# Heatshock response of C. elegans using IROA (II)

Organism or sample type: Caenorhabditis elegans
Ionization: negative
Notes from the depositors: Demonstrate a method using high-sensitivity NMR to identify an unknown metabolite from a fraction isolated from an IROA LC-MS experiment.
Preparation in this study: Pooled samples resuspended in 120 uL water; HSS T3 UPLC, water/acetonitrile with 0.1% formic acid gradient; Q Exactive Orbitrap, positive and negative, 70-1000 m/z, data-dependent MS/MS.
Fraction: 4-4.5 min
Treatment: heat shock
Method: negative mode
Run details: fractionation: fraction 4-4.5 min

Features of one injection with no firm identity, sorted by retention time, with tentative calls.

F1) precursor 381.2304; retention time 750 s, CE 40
m/z=96.9606 ab=100 ann=HO4S- | m/z=381.2306 ab=66 ann=C18H37O6S- (precursor) | m/z=61.9881 ab=8 | m/z=79.9574 ab=6 | m/z=122.9754 ab=6 ann=C2H3O4S-
Call: [M-H]- of C18H38O6S; a weak lead is 2-(2-tetradecoxyethoxy)ethyl hydrogen sulfate, CCCCCCCCCCCCCCOCCOCCOS(=O)(=O)O or something close to it. Likely class: Organic sulfuric acids and derivatives.
Structure candidates for C18H38O6S [M-H]-, most likely first: 2-(2-tetradecoxyethoxy)ethyl hydrogen sulfate, CCCCCCCCCCCCCCOCCOCCOS(=O)(=O)O 0.59; none of these 0.41

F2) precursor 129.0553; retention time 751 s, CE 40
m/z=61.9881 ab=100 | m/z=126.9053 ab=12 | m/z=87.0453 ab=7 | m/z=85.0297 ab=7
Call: The ion is C6H9O3-. Much of the strong signal is not assigned to this ion. The spectrum may be mixed.

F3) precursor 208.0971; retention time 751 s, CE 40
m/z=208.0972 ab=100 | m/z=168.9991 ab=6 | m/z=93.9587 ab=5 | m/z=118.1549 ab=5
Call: Tentative composition C11H14NO3-.
